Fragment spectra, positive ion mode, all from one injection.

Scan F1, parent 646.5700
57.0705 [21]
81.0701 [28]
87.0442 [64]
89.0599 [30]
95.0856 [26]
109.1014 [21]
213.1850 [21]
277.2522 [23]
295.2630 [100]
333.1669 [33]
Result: Low-mass fragments fit 109.1014 C8H13+, 95.0856 C7H11+, 89.0599 C4H9O2+, 87.0442 C4H7O2+, 81.0701 C6H9+, 57.0705 C4H9+. Often a marker: 89.0599 (polyethylene glycol unit); isomers are possible. Retention time: 6.7 min.

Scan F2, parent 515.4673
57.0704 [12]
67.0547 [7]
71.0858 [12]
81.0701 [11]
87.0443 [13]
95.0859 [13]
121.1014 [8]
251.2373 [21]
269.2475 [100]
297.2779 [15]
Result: Ion formula probably C31H63O5+. Retention time: 6.8 min.
Chance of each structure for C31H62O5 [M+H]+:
- CC(O)CCCCCCCCCCCCCCCCCCCCCC(C)OC1OC(C)C(O)CC1O (in silico) 0.07
- 2-[2,2,3,3-tetrakis(2-hydroxyethyl)cyclohenicosyl]ethanol, OCCC1CCCCCCCCCCCCCCCCCCC(CCO)(CCO)C1(CCO)CCO 0.04
- [3-hydroxy-2,2-bis(hydroxymethyl)propyl] hexacosanoate, CCCCCCCCCCCCCCCCCCCCCCCCCC(=O)OCC(CO)(CO)CO 0.03
- none of these 0.86
Peak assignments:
- 297.2779 = C19H37O2+
- 269.2475 = C17H33O2+
- 251.2373 = C17H31O+
- 95.0859 = C7H11+
- 87.0443 = C4H7O2+
- 81.0701 = C6H9+
- 71.0858 = C5H11+
- 67.0547 = C5H7+
- 57.0704 = C4H9+

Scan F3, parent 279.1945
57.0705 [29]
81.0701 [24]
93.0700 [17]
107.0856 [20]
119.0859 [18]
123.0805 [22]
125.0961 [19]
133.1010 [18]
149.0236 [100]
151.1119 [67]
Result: Ion formula C17H27O3+; adduct and structure open. Retention time: 6.8 min.
Peak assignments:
- 151.1119 = C10H15O+
- 119.0859 = C9H11+
- 107.0856 = C8H11+
- 93.0700 = C7H9+
- 81.0701 = C6H9+
- 57.0705 = C4H9+

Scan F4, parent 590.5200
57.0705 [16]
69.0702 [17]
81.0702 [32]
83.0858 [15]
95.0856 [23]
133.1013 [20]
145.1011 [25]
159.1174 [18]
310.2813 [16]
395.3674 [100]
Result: Ion formula probably C36H70NaO4+. What was isolated is the M+1 isotope of that ion. Retention time: 7.1 min.

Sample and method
Organism or sample type: Homo sapiens
Instrument: Q Exactive
Run details: method: C18 positive ESI, Q Exactive; material: oral cavity; extract: ethanol-water (9:1); clinical group: healthy
Title: Amerindians UrbanizationGradient
